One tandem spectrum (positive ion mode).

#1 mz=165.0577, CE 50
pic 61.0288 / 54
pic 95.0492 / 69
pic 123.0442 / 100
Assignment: Ion formula probably C6H13O3S+. This scan alone may not settle the call. Observed at 7.4 min.
Peak assignments: 61.0288 C2H5O2+ | 95.0492 C6H7O+ loss of H6O2S

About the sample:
Species: Homo sapiens (uninfected)
Acquired on: Thermo Orbitrap Exploris 240
Treatment: vehicle (DMSO)
Health: uninfected
Time: 8 h
Material: red blood cells
Sample: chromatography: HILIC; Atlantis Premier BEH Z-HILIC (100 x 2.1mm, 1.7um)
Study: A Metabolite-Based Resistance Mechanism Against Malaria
